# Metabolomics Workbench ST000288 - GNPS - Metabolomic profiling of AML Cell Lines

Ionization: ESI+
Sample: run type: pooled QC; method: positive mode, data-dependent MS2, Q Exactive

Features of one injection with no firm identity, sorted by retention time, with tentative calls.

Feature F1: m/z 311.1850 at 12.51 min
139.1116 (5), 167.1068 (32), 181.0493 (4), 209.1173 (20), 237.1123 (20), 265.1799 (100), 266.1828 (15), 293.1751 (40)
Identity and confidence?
Best ion formula, uncertain: C17H27O5+. This spectrum alone may not be enough to confirm it. Confidence 0.74.
Peak formulas, by exact mass: 139.1116 C9H15O+; 167.1068 C10H15O2+; 181.0493 C9H9O4+; 209.1173 C12H17O3+; 237.1123 C13H17O4+; 265.1799 C16H25O3+; 293.1751 C17H25O4+

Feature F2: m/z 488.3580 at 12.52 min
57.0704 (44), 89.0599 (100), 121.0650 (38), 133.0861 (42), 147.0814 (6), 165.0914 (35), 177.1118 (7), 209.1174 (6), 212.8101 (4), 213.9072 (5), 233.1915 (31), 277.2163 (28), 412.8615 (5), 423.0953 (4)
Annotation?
[M+NH4]+ of C26H46O7, probably CC(C)(C)CC(C)(C)c1ccc(OCCOCCOCCOCCOCCOCCO)cc1. Class: Benzene and substituted derivatives. Confidence 0.77.
Peak formulas, by exact mass: 57.0704 C4H9+ from *C(C)(C)C; 121.0650 C8H9O+; 147.0814 C10H11O+; 165.0914 C10H13O2+; 209.1174 C12H17O3+
Possible structures for C26H46O7 [M+NH4]+ (probability): CC(C)(C)CC(C)(C)c1ccc(OCCOCCOCCOCCOCCOCCO)cc1, p=77%; not listed, p=23%

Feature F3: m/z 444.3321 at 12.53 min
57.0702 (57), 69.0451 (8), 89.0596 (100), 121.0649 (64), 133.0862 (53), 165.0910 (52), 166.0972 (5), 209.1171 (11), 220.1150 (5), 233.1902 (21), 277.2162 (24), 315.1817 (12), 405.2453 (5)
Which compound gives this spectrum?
[M+NH4]+ of C24H42O6, probably CC(C)(C)CC(C)(C)c1ccc(OCCOCCOCCOCCOCCO)cc1. Class: Benzene and substituted derivatives. Confidence 0.75.
Peak formulas, by exact mass: 57.0702 C4H9+ from *C(C)(C)C; 121.0649 C8H9O+; 165.0910 C10H13O2+; 209.1171 C12H17O3+; 233.1902 C16H25O+ from *CCOc1ccc(C(C)(C)CC(C)(C)C)cc1; 315.1817 C16H27O6+ from *c1ccc(OCCOCCOCCOCCOCCO)cc1
Possible structures for C24H42O6 [M+NH4]+ (probability): CC(C)(C)CC(C)(C)c1ccc(OCCOCCOCCOCCOCCO)cc1, p=75%; not listed, p=25%

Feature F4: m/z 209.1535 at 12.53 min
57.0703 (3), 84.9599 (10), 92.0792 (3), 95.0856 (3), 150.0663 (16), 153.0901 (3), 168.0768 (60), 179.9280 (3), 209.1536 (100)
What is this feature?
Best ion formula, uncertain: C13H21O2+. This ion alone may not settle the call.

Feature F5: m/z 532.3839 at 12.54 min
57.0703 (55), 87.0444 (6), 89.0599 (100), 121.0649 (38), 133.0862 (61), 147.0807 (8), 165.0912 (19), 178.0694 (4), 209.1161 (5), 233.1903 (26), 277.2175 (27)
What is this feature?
[M+NH4]+ of C28H50O8, probably CC(C)(C)CC(C)(C)c1ccc(OCCOCCOCCOCCOCCOCCOCCO)cc1. Class: Benzene and substituted derivatives. Confidence 0.78.
Peak formulas, by exact mass: 57.0703 C4H9+ from *C(C)(C)C; 87.0444 C4H7O2+; 121.0649 C8H9O+; 147.0807 C10H11O+; 165.0912 C10H13O2+; 233.1903 C16H25O+ from *CCOc1ccc(C(C)(C)CC(C)(C)C)cc1; 277.2175 C18H29O2+ from *CCOCCOc1ccc(C(C)(C)CC(C)(C)C)cc1
Possible structures for C28H50O8 [M+NH4]+ (probability): CC(C)(C)CC(C)(C)c1ccc(OCCOCCOCCOCCOCCOCCOCCO)cc1, p=78%; not listed, p=22%

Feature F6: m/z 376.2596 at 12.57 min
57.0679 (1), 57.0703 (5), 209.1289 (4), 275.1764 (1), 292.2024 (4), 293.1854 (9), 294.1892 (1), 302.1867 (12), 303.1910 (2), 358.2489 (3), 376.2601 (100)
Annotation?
[M+H]+ of C21H33N3O3, probably CC(C)(C)C(=O)Nc1cc(NC(=O)C(C)(C)C)cc(NC(=O)C(C)(C)C)c1. Class: Benzene and substituted derivatives. Confidence 0.76.
Peak formulas, by exact mass: 57.0703 C4H9+ from *C(C)(C)C; 209.1289 C11H17N2O2+; 275.1764 C16H23N2O2+ from *c1cc(NC(=O)C(C)(C)C)cc(NC(=O)C(C)(C)C)c1; 292.2024 C16H26N3O2+ from *Nc1cc(NC(=O)C(C)(C)C)cc(NC(=O)C(C)(C)C)c1; 293.1854 C16H25N2O3+; 302.1867 C17H24N3O2+; 358.2489 C21H32N3O2+; 376.2601 C21H34N3O3+ precursor
Possible structures for C21H33N3O3 [M+H]+ (probability): CC(C)(C)C(=O)Nc1cc(NC(=O)C(C)(C)C)cc(NC(=O)C(C)(C)C)c1, p=76%; not listed, p=24%

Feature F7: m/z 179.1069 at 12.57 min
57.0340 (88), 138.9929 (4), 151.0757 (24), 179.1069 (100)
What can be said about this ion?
Tentatively 1-(4-ethoxyphenyl)propan-1-one, CCOc1ccc(C(=O)CC)cc1 (C11H14O2, [M+H]+). Confidence 0.52.
Peak formulas, by exact mass: 57.0340 C3H5O+; 151.0757 C9H11O2+; 179.1069 C11H15O2+ precursor
Possible structures for C11H14O2 [M+H]+ (probability): 1-(4-ethoxyphenyl)propan-1-one, CCOc1ccc(C(=O)CC)cc1, p=52%; not listed, p=48%

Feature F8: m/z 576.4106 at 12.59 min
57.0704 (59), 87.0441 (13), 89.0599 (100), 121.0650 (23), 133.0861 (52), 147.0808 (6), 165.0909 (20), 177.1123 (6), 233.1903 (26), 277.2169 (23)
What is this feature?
Tentatively Anapoe-X-114, CC(C)(C)CC(C)(C)c1ccc(OCCOCCOCCOCCOCCOCCOCCOCCO)cc1 (C30H54O9, [M+NH4]+). Confidence 0.51.
Peak formulas, by exact mass: 57.0704 C4H9+; 87.0441 C4H7O2+; 89.0599 C4H9O2+; 121.0650 C8H9O+; 133.0861 C6H13O3+; 147.0808 C10H11O+; 165.0909 C10H13O2+; 177.1123 C8H17O4+; 233.1903 C16H25O+; 277.2169 C18H29O2+
Possible structures for C30H54O9 [M+NH4]+ (probability): Anapoe-X-114, CC(C)(C)CC(C)(C)c1ccc(OCCOCCOCCOCCOCCOCCOCCOCCO)cc1, p=51%; CCCCCCCCc1ccc(OCCOCCOCCOCCOCCOCCOCCOCCO)cc1, p=11%; not listed, p=38%

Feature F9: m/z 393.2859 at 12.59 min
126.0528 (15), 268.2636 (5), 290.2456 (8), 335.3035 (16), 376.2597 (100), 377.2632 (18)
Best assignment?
Best ion formula, uncertain: C21H37N4O3+. Confidence 0.56.
Peak formulas, by exact mass: 268.2636 C17H34NO+; 376.2597 C21H34N3O3+
Possible structures for C21H33N3O3 [M+NH4]+ (probability): CC(C)(C)C(=O)Nc1cc(NC(=O)C(C)(C)C)cc(NC(=O)C(C)(C)C)c1, p=19%; 1-N,3-N,5-N-tributylbenzene-1,3,5-tricarboxamide, CCCCNC(=O)c1cc(C(=O)NCCCC)cc(C(=O)NCCCC)c1, p=4%; not listed, p=77%

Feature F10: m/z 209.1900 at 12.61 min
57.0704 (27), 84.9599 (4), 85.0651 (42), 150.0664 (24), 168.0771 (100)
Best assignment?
Best ion formula, uncertain: C14H25O+. Much of the strong signal is not assigned to this ion.

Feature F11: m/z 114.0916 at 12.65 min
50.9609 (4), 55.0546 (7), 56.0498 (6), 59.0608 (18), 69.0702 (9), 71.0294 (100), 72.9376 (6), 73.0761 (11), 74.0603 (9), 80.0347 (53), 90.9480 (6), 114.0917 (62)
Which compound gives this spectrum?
Best ion formula, uncertain: C6H12NO+. Much of the strong signal is not assigned to this ion.

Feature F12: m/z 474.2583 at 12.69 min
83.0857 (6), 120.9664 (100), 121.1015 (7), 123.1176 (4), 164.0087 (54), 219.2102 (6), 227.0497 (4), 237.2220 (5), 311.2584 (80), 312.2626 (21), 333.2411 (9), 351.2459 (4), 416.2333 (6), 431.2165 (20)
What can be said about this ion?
Ion formula C21H42NNaO7P+; adduct and structure open. Class: Glycerophospholipids. Confidence 1.00.
Peak formulas, by exact mass: 83.0857 C6H11+; 121.1015 C9H13+; 123.1176 C9H15+; 164.0087 C2H8NNaO4P+; 219.2102 C16H27+; 237.2220 C16H29O+; 311.2584 C19H35O3+; 333.2411 C19H34NaO3+; 431.2165 C19H37NaO7P+

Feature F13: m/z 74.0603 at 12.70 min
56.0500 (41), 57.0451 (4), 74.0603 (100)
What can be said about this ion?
Ion C3H8NO+, likely [M+H]+ of C3H7NO; structure open. A better scan would help confirm this. Confidence 0.77.
Peak formulas, by exact mass: 56.0500 C3H6N+; 74.0603 C3H8NO+ precursor
Possible structures for C3H7NO [M+H]+ (probability): Acetone oxime, CC(C)=NO, p=24%; 2-aminoprop-2-en-1-ol, C=C(N)CO, p=3%; 1-methylaziridin-2-ol, CN1CC1O, p=3%; not listed, p=70%

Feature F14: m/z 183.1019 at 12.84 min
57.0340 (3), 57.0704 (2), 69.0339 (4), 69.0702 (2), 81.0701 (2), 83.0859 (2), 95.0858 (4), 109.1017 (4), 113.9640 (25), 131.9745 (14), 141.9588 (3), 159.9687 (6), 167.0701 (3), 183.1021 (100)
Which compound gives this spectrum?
Best ion formula, uncertain: C10H15O3+. This spectrum alone may not be enough to confirm it.

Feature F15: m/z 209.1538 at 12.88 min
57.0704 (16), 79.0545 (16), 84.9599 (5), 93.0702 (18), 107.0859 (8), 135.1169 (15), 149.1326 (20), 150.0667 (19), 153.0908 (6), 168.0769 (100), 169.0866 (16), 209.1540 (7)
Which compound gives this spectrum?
Ion formula C13H21O2+; adduct and structure open. Much of the strong signal is not assigned to this ion.

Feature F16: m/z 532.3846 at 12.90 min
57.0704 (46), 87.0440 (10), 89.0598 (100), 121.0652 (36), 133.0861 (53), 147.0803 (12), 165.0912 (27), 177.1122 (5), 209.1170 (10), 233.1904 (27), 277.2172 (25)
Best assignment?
[M+NH4]+ of C28H50O8, probably CC(C)(C)CC(C)(C)c1ccc(OCCOCCOCCOCCOCCOCCOCCO)cc1. Class: Benzene and substituted derivatives. Confidence 0.78.
Peak formulas, by exact mass: 57.0704 C4H9+ from *C(C)(C)C; 87.0440 C4H7O2+; 121.0652 C8H9O+; 147.0803 C10H11O+; 165.0912 C10H13O2+; 209.1170 C12H17O3+; 233.1904 C16H25O+ from *CCOc1ccc(C(C)(C)CC(C)(C)C)cc1; 277.2172 C18H29O2+ from *CCOCCOc1ccc(C(C)(C)CC(C)(C)C)cc1
Possible structures for C28H50O8 [M+NH4]+ (probability): CC(C)(C)CC(C)(C)c1ccc(OCCOCCOCCOCCOCCOCCOCCO)cc1, p=78%; not listed, p=22%

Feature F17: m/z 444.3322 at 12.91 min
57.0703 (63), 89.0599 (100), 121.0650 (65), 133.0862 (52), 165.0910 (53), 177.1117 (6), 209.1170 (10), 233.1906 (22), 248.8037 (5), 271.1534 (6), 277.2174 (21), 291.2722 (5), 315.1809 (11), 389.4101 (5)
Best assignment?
[M+NH4]+ of C24H42O6, probably CC(C)(C)CC(C)(C)c1ccc(OCCOCCOCCOCCOCCO)cc1. Class: Benzene and substituted derivatives. Confidence 0.75.
Peak formulas, by exact mass: 57.0703 C4H9+ from *C(C)(C)C; 121.0650 C8H9O+; 165.0910 C10H13O2+; 209.1170 C12H17O3+; 233.1906 C16H25O+ from *CCOc1ccc(C(C)(C)CC(C)(C)C)cc1; 315.1809 C16H27O6+ from *c1ccc(OCCOCCOCCOCCOCCO)cc1
Possible structures for C24H42O6 [M+NH4]+ (probability): CC(C)(C)CC(C)(C)c1ccc(OCCOCCOCCOCCOCCO)cc1, p=75%; not listed, p=25%

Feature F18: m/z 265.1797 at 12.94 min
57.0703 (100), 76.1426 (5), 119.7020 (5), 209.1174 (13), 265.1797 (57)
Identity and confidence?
Ion C16H25O3+, likely [M+H]+ of C16H24O3; structure open. A better scan would help confirm this. Confidence 0.79.
Peak formulas, by exact mass: 57.0703 C4H9+; 209.1174 C12H17O3+; 265.1797 C16H25O3+ precursor
Possible structures for C16H24O3 [M+H]+ (probability): Methyl 3,5-di-tert-butyl-4-hydroxybenzoate, COC(=O)c1cc(C(C)(C)C)c(O)c(C(C)(C)C)c1, p=45%; not listed, p=55%

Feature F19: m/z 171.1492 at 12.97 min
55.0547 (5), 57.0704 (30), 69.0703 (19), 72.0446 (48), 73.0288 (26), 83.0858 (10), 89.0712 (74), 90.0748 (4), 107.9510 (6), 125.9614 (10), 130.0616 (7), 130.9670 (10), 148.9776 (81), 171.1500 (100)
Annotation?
[M+H]+ of C9H18N2O, probably 3-Cyclohexyl-1,1-dimethylurea, CN(C)C(=O)NC1CCCCC1. Confidence 0.71.
Peak formulas, by exact mass: 55.0547 C4H7+; 57.0704 C4H9+; 69.0703 C5H9+; 72.0446 C3H6NO+; 83.0858 C6H11+ from *C1CCCCC1; 89.0712 C3H9N2O+; 171.1500 C9H19N2O+ precursor
Possible structures for C9H18N2O [M+H]+ (probability): 3-Cyclohexyl-1,1-dimethylurea, CN(C)C(=O)NC1CCCCC1, p=71%; not listed, p=29%

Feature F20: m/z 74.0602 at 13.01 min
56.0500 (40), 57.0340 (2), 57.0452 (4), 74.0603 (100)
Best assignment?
Ion C3H8NO+, likely [M+H]+ of C3H7NO; structure open. A better scan would help confirm this. Confidence 0.89.
Peak formulas, by exact mass: 56.0500 C3H6N+; 57.0340 C3H5O+; 74.0603 C3H8NO+ precursor
Possible structures for C3H7NO [M+H]+ (probability): Aminoacetone, CC(=O)CN, p=37%; Acetone oxime, CC(C)=NO, p=6%; N-Methylacetamide, CNC(C)=O, p=3%; 3-Aminopropanal, NCCC=O, p=3%; not listed, p=51%

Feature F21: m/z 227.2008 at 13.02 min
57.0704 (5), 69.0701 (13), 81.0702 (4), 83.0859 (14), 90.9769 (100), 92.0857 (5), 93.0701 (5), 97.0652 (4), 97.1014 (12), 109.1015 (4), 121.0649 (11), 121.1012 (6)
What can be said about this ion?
Ion formula C14H27O2+; adduct and structure open. Much of the strong signal is not assigned to this ion.

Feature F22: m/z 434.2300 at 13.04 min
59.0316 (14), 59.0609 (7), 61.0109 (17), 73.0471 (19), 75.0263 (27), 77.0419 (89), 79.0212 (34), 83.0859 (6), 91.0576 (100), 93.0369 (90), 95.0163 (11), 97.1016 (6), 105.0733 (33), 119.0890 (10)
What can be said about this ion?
Tentative formulas, best first: C23H36N3OS2+ (82% of fragment height).

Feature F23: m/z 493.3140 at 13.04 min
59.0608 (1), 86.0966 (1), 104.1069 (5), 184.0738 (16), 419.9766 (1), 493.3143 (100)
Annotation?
Unknown.

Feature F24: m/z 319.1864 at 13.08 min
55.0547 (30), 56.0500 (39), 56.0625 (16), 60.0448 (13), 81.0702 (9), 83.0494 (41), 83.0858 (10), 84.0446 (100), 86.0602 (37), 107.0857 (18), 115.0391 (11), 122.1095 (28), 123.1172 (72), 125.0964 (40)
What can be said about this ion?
Ion C14H27N2O6+, likely [M+NH4]+ of C14H23NO6; structure open. Class: Fatty Acyls. This ion alone may not settle the call. Confidence 0.90.
Peak formulas, by exact mass: 55.0547 C4H7+; 56.0500 C3H6N+; 60.0448 C2H6NO+; 81.0702 C6H9+; 83.0494 C5H7O+; 83.0858 C6H11+; 84.0446 C4H6NO+; 86.0602 C4H8NO+; 107.0857 C8H11+; 115.0391 C5H7O3+; 123.1172 C9H15+; 125.0964 C8H13O+

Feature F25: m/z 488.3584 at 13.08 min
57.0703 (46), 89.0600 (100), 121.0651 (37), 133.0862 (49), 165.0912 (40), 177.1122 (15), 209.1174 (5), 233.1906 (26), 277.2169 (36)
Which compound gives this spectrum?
[M+NH4]+ of C26H46O7, probably CC(C)(C)CC(C)(C)c1ccc(OCCOCCOCCOCCOCCOCCO)cc1. Class: Benzene and substituted derivatives. Confidence 0.77.
Peak formulas, by exact mass: 57.0703 C4H9+ from *C(C)(C)C; 121.0651 C8H9O+; 165.0912 C10H13O2+; 209.1174 C12H17O3+; 233.1906 C16H25O+ from *CCOc1ccc(C(C)(C)CC(C)(C)C)cc1
Possible structures for C26H46O7 [M+NH4]+ (probability): CC(C)(C)CC(C)(C)c1ccc(OCCOCCOCCOCCOCCOCCO)cc1, p=77%; not listed, p=23%

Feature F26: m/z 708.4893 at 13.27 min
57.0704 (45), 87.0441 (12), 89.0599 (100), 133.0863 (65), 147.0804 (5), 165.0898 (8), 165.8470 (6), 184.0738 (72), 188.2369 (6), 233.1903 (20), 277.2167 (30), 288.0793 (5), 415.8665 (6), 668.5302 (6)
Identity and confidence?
Unknown.

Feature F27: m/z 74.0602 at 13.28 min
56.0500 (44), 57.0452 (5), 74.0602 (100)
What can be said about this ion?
Best ion formula, uncertain: C3H8NO+. A better scan would help confirm this. Confidence 0.87.
Peak formulas, by exact mass: 56.0500 C3H6N+; 74.0602 C3H8NO+ precursor
Possible structures for C3H7NO [M+H]+ (probability): 2-aminoprop-2-en-1-ol, C=C(N)CO, p=12%; N-Methylacetamide, CNC(C)=O, p=9%; Propanamide, CCC(N)=O, p=7%; 3-aminoprop-2-en-1-ol, NC=CCO, p=6%; Aminoacetone, CC(=O)CN, p=6%; not listed, p=60%

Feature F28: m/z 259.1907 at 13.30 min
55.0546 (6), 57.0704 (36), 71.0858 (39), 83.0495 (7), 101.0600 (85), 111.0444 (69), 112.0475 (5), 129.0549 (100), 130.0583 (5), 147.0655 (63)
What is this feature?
Likely Mono(2-ethylhexyl) adipate, CCCCC(CC)COC(=O)CCCCC(=O)O or a close isomer (C14H26O4, [M+H]+). Class: Fatty Acyls. Confidence 0.83.
Peak formulas, by exact mass: 55.0546 C4H7+; 57.0704 C4H9+; 71.0858 C5H11+; 83.0495 C5H7O+; 101.0600 C5H9O2+; 111.0444 C6H7O2+; 129.0549 C6H9O3+; 147.0655 C6H11O4+
Possible structures for C14H26O4 [M+H]+ (probability): Mono(2-ethylhexyl) adipate, CCCCC(CC)COC(=O)CCCCC(=O)O, p=40%; Diisobutyl adipate, CC(C)COC(=O)CCCCC(=O)OCC(C)C, p=4%; not listed, p=56%

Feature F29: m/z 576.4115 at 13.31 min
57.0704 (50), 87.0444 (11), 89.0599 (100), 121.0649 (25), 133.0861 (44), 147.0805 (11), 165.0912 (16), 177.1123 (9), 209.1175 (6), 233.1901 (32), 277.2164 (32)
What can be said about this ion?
Tentatively Anapoe-X-114, CC(C)(C)CC(C)(C)c1ccc(OCCOCCOCCOCCOCCOCCOCCOCCO)cc1 (C30H54O9, [M+NH4]+). Confidence 0.52.
Peak formulas, by exact mass: 57.0704 C4H9+; 87.0444 C4H7O2+; 89.0599 C4H9O2+; 121.0649 C8H9O+; 133.0861 C6H13O3+; 147.0805 C10H11O+; 165.0912 C10H13O2+; 177.1123 C8H17O4+; 209.1175 C12H17O3+; 233.1901 C16H25O+; 277.2164 C18H29O2+
Possible structures for C30H54O9 [M+NH4]+ (probability): Anapoe-X-114, CC(C)(C)CC(C)(C)c1ccc(OCCOCCOCCOCCOCCOCCOCCOCCO)cc1, p=52%; CCCCCCCCc1ccc(OCCOCCOCCOCCOCCOCCOCCOCCO)cc1, p=11%; not listed, p=37%
